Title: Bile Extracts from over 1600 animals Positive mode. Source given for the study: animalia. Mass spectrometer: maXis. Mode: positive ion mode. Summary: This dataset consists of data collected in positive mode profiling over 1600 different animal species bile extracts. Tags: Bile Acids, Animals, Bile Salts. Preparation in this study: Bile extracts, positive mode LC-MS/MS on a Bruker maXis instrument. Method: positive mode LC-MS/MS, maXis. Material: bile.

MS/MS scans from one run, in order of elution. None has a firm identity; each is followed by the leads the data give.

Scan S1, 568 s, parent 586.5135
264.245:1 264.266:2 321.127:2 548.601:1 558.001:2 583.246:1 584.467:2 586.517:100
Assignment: Ion formula probably C36H69NNaO3+. Another ion of the same compound would help confirm this.

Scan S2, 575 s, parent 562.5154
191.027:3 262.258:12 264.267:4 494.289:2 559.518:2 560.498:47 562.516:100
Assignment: Ion formula probably C36H68NO3+. This scan alone may not settle the call.

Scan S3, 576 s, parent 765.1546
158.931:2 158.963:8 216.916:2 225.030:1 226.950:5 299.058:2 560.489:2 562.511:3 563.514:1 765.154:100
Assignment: Likely siloxane background ion. This scan alone may not settle the call.

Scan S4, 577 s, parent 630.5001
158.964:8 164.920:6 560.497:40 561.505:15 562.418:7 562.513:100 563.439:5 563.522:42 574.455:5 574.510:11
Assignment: Likely inorganic or metal-containing ion.

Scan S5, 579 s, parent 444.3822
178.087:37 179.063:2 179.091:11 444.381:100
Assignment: Formula candidates: C29H50NO2+ (score 0.63, explains 48%). Top candidate: [M+H]+ of C29H49NO2.

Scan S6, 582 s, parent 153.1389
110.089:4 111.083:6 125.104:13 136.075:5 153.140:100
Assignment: Ion formula probably C9H17N2+.

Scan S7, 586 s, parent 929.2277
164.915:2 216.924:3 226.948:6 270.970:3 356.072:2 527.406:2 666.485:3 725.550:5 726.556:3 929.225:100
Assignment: Likely siloxane background ion. This scan alone may not settle the call.

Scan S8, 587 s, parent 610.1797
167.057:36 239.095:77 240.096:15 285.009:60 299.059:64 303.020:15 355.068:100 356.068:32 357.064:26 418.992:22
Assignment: Likely siloxane background ion.

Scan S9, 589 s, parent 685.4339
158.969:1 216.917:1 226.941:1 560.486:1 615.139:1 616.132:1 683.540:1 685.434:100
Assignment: Ion formula C42H63NaO4P+; adduct and structure open. Another ion of the same compound would help confirm this.

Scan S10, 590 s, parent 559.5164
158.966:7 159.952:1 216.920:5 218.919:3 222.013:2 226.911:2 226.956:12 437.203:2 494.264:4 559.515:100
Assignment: Likely inorganic or metal-containing ion.

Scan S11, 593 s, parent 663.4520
226.949:7 383.136:11 439.201:36[C26H32O4P+] 440.204:10 495.264:100[C30H40O4P+ (C12H24 lost)] 496.265:31 551.322:50 552.329:16 607.385:22[C38H56O4P+ (C4H8 lost)] 608.385:8
Assignment: [M+H]+ of C42H63O4P, probably Tris(2,4-di-tert-butylphenyl)phosphate, CC(C)(C)c1ccc(OP(=O)(Oc2ccc(C(C)(C)C)cc2C(C)(C)C)Oc2ccc(C(C)(C)C)cc2C(C)(C)C)c(C(C)(C)C)c1.
Structure candidates for C42H63O4P [M+H]+, most likely first: Tris(2,4-di-tert-butylphenyl)phosphate, CC(C)(C)c1ccc(OP(=O)(Oc2ccc(C(C)(C)C)cc2C(C)(C)C)Oc2ccc(C(C)(C)C)cc2C(C)(C)C)c(C(C)(C)C)c1 83% | something else 17%

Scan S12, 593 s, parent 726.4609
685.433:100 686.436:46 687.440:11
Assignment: Ion formula probably C32H74NO12P2+. Another ion of the same compound would help confirm this.

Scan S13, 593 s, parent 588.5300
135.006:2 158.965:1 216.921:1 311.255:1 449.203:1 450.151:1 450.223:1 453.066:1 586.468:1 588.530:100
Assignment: Likely inorganic or metal-containing ion. This scan alone may not settle the call.

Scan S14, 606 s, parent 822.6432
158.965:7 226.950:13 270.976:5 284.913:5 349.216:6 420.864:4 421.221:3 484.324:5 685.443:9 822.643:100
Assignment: Ion formula probably C46H89NNaO9+. Another ion of the same compound would help confirm this.

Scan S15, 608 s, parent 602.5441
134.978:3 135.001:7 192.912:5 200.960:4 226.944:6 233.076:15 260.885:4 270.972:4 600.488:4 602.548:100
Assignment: Ion formula probably C37H73NNaO3+. Another ion of the same compound would help confirm this.

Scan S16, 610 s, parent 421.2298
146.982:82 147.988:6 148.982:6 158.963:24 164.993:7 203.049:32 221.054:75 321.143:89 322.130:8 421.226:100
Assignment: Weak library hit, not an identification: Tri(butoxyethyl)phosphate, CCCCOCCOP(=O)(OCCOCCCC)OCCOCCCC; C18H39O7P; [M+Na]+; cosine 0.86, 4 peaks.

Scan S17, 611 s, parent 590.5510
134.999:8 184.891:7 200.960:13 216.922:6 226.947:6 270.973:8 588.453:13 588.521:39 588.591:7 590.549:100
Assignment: Likely inorganic or metal-containing ion.

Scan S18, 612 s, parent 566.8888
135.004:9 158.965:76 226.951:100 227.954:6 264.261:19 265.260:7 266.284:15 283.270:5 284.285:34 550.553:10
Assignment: Likely salt cluster ion: C8O8F12Na5+.

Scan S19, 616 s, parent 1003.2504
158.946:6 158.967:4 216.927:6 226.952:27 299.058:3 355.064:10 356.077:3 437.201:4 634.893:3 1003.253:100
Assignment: Likely siloxane background ion. This scan alone may not settle the call.

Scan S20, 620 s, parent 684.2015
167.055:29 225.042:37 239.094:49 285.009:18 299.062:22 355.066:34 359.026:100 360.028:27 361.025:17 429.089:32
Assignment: Likely siloxane background ion.

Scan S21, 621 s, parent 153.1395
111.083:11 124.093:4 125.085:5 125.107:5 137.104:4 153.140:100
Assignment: Ion formula C9H17N2+; adduct and structure open. This scan alone may not settle the call.

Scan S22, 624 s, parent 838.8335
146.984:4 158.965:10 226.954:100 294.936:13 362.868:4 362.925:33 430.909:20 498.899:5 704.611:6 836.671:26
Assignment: Likely salt cluster ion: C12H8O20F6Na11+.

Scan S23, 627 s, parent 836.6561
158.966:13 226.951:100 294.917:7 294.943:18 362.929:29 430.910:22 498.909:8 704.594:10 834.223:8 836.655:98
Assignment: Ion formula C47H91NNaO9+; adduct and structure open. Another ion of the same compound would help confirm this. Some main peaks are unassigned, so the spectrum may be mixed.

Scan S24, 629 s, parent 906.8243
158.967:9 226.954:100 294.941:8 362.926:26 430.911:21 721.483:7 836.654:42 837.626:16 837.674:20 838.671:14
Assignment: Likely salt cluster ion: C13H13O26Na14+. This scan alone may not settle the call.

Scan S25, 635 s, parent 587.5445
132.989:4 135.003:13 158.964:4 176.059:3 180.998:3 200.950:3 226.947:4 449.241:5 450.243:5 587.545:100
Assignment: Likely inorganic or metal-containing ion. This scan alone may not settle the call.

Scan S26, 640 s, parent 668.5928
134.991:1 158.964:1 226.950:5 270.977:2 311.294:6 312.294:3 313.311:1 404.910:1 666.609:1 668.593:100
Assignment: Likely inorganic or metal-containing ion.

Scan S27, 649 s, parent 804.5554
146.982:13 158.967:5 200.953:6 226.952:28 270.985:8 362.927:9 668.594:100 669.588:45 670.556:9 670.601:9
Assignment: Likely the lipid PC 38:7 (C46H78NO8P, [M+H]+). This scan alone may not settle the call.

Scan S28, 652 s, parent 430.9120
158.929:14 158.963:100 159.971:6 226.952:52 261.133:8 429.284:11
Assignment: Likely salt cluster ion: C6O6F9Na4+.

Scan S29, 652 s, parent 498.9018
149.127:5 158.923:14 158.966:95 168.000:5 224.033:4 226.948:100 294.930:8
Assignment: Likely inorganic or metal-containing ion.

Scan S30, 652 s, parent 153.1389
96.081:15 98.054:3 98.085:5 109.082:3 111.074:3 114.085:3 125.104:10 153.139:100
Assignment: Ion formula C9H17N2+; adduct and structure open.
